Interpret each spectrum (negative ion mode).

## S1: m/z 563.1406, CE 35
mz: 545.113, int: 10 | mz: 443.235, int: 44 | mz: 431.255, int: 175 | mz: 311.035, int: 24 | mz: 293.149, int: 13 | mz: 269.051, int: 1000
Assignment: Ion C26H27O14-, likely [M-H]- of C26H28O14; structure open. Confidence 0.77. RT = 69.0 min.
Possible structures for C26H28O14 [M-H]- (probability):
Apiin, O=c1cc(-c2ccc(O)cc2)oc2cc(OC3OC(CO)C(O)C(O)C3OC3OCC(O)(CO)C3O)cc(O)c12, p=0.29
O=c1cc(-c2ccc(O)cc2)oc2cc(OC3OC(CO)C(OC4OCC(O)(CO)C4O)C(O)C3O)cc(O)c12, p=0.07
O=c1cc(-c2ccc(OC3OC(CO)C(OC4OC(CO)C(O)C4O)C(O)C3O)cc2)oc2cc(O)cc(O)c12, p=0.05
O=c1cc(-c2ccc(O)cc2)oc2cc(OC3OC(CO)C(O)C(O)C3OC3OCC(O)C(O)C3O)cc(O)c12, p=0.04
lucidin 3-O-beta-primveroside, O=C1c2ccccc2C(=O)c2c1cc(OC1OC(COC3OCC(O)C(O)C3O)C(O)C(O)C1O)c(CO)c2O, p=0.03
none of these, p=0.52

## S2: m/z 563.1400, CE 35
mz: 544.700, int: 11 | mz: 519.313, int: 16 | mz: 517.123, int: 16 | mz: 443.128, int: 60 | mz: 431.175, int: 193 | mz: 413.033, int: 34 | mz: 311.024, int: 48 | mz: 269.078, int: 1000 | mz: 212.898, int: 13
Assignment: The ion is C26H27O14-. A better scan would help confirm this. Much of the strong signal is not assigned to this ion. RT = 68.9 min

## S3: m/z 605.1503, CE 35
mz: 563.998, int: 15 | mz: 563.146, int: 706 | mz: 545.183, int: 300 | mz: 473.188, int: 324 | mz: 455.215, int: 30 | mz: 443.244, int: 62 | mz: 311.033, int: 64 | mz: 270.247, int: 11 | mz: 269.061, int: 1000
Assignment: Tentative composition C28H29O15-. A better scan would help confirm this. RT = 68.5 min

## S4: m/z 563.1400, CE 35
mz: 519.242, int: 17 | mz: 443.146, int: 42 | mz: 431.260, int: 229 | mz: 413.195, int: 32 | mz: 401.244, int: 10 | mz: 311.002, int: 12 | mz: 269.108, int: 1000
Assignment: The ion is C26H27O14-. A better scan would help confirm this. Much of the strong signal is not assigned to this ion. RT = 68.5 min

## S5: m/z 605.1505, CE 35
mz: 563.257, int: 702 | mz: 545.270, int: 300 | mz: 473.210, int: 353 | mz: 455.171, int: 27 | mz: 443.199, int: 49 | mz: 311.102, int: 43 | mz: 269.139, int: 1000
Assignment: The ion is C28H29O15-. A better scan would help confirm this. Much of the strong signal is not assigned to this ion. RT = 68.6 min

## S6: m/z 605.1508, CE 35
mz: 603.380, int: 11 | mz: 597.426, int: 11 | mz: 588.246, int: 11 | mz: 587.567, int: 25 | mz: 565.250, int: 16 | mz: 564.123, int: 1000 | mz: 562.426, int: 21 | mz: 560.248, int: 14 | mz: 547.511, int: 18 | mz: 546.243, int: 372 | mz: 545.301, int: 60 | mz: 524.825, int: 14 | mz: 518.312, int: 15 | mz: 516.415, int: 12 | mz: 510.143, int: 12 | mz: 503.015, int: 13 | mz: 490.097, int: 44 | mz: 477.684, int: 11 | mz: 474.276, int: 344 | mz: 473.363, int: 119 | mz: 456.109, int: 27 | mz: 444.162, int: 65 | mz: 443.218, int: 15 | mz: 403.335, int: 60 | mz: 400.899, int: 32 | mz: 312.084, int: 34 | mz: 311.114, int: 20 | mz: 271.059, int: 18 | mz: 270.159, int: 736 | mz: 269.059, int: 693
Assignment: Tentative composition C28H29O15-. A better scan would help confirm this. Much of the strong signal is not assigned to this ion. RT = 68.8 min

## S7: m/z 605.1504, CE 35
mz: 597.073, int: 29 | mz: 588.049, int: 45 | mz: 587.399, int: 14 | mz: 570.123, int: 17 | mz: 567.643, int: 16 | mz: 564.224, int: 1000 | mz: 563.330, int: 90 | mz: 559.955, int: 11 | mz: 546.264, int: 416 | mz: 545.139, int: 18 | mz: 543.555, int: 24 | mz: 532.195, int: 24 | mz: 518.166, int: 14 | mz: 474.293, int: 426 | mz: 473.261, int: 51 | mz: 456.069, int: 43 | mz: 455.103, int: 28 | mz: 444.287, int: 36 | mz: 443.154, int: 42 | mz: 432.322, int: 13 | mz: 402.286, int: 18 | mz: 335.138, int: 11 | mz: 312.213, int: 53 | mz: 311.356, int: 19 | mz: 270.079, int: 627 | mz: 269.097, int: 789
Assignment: Tentative composition C28H29O15-. Much of the strong signal is not assigned to this ion. RT = 68.4 min

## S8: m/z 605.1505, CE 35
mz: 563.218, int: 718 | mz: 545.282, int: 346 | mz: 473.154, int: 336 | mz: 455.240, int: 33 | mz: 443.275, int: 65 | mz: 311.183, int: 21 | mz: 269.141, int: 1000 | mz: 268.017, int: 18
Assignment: Tentative composition C28H29O15-. A better scan would help confirm this. Much of the strong signal is not assigned to this ion. RT = 69.0 min

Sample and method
Listed for the study as a whole: Petroselinum crispum, blank sample
MS platform: LTQ-FT (Thermo Fisher Scientific)
This injection: organism: Petroselinum crispum; tissue: shoot; treatment: greenhouse grown; cultivar: Paramount
Dataset: LC-MS analysis of parsley
